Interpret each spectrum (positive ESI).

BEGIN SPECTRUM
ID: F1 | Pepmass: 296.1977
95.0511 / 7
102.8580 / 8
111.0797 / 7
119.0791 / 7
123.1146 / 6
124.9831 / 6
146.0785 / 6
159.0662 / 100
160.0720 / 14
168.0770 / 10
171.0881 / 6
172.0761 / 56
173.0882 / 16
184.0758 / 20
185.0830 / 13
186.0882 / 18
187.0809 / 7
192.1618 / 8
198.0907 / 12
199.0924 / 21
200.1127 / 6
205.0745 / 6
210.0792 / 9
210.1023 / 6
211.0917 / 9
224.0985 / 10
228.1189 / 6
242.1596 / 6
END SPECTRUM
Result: No formula scored well. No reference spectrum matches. tR 362 s.

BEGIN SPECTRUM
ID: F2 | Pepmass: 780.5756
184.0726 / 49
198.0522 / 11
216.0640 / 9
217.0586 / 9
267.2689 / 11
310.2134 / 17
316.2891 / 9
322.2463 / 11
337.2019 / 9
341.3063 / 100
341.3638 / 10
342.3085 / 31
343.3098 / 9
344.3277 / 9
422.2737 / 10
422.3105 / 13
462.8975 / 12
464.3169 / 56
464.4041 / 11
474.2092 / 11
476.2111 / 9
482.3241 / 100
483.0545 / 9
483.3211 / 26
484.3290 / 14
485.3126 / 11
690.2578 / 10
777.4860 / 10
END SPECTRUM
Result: Best ion formula, uncertain: C41H83NO10P+. tR 391 s.
Peaks:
482.3241: C23H49NO7P+
422.3105: C21H44NO7+
341.3063: C21H41O3+
337.2019: C19H29O5+
310.2134: C14H33NO4P+
267.2689: C18H35O+
198.0522: C5H13NO5P+
184.0726: C5H15NO4P+

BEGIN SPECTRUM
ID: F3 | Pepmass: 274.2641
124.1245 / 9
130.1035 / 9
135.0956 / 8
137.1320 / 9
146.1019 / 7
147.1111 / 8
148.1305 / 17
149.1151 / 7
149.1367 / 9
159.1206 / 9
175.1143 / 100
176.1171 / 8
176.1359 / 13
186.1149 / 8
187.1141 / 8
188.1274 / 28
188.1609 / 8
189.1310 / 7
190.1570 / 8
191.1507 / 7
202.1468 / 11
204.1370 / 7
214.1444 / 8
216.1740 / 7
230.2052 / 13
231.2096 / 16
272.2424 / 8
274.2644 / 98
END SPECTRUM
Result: No formula scored well. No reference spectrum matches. tR 666 s.

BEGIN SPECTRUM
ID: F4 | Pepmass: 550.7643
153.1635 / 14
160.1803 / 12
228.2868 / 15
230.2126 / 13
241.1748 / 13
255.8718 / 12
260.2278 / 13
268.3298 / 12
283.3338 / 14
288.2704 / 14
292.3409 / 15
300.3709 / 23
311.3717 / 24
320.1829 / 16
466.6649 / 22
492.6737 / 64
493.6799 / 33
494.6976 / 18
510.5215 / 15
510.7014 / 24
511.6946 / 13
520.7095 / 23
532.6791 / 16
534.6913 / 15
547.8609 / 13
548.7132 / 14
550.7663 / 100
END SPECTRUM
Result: Fragments with one fitting formula: 160.1803 C8H22N3+, 153.1635 C11H21+. No formula scored well. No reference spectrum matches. tR 667 s.

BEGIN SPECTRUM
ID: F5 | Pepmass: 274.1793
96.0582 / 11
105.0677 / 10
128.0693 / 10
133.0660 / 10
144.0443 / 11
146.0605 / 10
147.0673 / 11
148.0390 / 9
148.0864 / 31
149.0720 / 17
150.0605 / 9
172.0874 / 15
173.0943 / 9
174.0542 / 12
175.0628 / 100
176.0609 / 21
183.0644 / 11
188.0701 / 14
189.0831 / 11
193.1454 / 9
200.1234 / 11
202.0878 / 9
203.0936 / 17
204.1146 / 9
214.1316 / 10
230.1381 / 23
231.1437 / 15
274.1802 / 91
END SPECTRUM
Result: Likely formula C17H23NO2 ([M+H]+, ion C17H24NO2+). tR 696 s.
Peaks:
274.1802: C17H24NO2+ (precursor)
203.0936: C12H13NO2+•
188.0701: C11H10NO2+ (C6H14 lost)
175.0628: C10H9NO2+•
174.0542: C10H8NO2+
172.0874: C12H12O+•
148.0390: C8H6NO2+
147.0673: C9H9NO+•
146.0605: C9H8NO+
144.0443: C9H6NO+
Candidates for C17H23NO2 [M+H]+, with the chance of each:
3-hydroxy-2-octyl-1H-quinolin-4-one, CCCCCCCCc1nc2ccccc2c(O)c1O (in silico) 0.11
4-hydroxy-3-octyl-1H-quinolin-2-one, CCCCCCCCc1c(O)c2ccccc2[nH]c1=O 0.05
not listed 0.84

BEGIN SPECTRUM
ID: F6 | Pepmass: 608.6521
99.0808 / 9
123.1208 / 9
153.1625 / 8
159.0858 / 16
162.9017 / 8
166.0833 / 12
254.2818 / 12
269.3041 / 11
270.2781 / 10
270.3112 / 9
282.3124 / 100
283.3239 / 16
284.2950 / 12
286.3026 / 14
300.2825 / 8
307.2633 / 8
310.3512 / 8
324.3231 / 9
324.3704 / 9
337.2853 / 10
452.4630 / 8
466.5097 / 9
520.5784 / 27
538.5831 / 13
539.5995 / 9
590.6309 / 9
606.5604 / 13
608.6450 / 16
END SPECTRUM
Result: Fragments with one fitting formula: 153.1625 C11H21+, 99.0808 C6H11O+. No formula scored well. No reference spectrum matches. tR 709 s.

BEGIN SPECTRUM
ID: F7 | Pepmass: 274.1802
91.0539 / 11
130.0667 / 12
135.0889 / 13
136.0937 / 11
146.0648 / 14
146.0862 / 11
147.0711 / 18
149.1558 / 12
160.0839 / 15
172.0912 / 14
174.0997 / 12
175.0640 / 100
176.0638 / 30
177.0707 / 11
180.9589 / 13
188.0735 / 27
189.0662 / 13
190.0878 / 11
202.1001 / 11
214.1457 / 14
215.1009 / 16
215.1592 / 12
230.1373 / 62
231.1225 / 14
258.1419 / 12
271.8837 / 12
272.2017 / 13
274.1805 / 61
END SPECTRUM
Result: Composition C17H24NO2+; not identified further. Much of the strong signal is not assigned to this ion. tR 730 s.

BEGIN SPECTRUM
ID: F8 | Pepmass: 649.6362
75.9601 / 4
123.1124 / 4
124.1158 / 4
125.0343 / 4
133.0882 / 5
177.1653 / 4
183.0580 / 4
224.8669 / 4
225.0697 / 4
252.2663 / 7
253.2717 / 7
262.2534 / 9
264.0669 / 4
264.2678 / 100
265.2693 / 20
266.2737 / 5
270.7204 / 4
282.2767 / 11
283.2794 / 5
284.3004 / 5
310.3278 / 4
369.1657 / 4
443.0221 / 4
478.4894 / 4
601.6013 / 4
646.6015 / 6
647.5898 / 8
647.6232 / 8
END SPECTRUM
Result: Tentatively the lipid Cer 42:2;O2 (C42H81NO3, [M+H]+). What was isolated is the M+1 isotope of that ion. tR 770 s.

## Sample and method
Species named by the depositors: Pseudomonas aeruginosa group
Acquired on: maXis
Run details: setting: pH 8; health: cystic fibrosis; material: sputum culture in artificial CF medium
Data set: WinCF pH Experiments
Keywords: cystic fibrosis
